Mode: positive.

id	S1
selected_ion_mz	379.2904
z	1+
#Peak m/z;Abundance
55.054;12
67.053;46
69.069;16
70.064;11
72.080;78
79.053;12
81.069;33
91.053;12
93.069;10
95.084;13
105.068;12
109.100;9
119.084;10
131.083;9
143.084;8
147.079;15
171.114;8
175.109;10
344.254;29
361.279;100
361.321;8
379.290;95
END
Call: Neutral losses: H2O to 361.279, H2O + NH3 to 344.254. Small ions: 70.064 C4H8N+, 67.053 C5H7+, 55.054 C4H7+. Formula: undetermined. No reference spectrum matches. RT 342 s.

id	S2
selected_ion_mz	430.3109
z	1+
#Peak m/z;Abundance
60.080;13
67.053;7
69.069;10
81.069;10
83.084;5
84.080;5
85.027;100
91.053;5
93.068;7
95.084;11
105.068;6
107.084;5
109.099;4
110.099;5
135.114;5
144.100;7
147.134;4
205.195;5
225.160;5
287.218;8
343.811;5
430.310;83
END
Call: Small ions: 69.069 C5H9+, 67.053 C5H7+, 60.080 C3H10N+. Formula: undetermined. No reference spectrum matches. RT 343 s.

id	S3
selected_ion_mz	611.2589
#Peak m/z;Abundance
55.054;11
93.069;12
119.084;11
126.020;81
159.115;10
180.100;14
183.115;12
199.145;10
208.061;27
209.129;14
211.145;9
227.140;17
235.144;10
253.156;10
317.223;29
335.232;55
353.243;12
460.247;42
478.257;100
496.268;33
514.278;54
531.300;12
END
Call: Neutral losses: SO3 to 531.300. Small ions: 55.054 C4H7+. Formula: undetermined. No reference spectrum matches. RT 343 s.

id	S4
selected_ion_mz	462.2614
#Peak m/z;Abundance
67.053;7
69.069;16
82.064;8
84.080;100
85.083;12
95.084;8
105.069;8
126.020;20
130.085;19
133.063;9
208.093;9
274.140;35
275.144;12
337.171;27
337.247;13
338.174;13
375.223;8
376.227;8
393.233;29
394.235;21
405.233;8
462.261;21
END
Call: Small ions: 69.069 C5H9+, 67.053 C5H7+. Formula: undetermined. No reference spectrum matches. RT 343 s.

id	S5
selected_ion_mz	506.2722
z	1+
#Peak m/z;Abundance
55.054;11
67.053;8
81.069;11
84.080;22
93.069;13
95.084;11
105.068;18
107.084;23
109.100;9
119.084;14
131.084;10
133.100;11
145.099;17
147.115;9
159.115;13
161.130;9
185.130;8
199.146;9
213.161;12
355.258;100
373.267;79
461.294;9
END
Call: Small ions: 67.053 C5H7+, 55.054 C4H7+. Formula: undetermined. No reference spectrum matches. RT 343 s.

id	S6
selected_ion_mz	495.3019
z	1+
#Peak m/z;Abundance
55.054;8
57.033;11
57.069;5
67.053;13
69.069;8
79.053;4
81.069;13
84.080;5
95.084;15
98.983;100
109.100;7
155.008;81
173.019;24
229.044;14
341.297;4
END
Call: Small ions: 67.053 C5H7+, 57.069 C4H9+, 57.033 C3H5O+, 55.054 C4H7+. Formula: undetermined. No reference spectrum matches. RT 344 s.

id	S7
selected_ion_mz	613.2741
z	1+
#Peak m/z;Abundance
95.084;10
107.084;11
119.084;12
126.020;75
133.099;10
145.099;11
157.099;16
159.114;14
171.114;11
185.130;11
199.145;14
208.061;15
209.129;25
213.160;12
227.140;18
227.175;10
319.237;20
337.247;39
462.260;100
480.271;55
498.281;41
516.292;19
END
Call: Best ion formula, uncertain: C26H47N2O10S2+. What was isolated is the M+2 isotope of that ion. RT 344 s.

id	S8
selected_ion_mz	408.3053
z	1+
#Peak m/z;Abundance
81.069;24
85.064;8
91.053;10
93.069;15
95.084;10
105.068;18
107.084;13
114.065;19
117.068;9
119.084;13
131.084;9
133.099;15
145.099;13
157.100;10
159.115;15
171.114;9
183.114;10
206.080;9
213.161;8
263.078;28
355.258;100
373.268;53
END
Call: Neutral losses: H2O + NH3 to 373.268. Formula: undetermined. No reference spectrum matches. RT 345 s.

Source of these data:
Source: Mus musculus
Acquired on: Q Exactive
Run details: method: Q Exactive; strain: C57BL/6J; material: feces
Project: Hyperglycemic Gut Antibiotic Resilience
Repository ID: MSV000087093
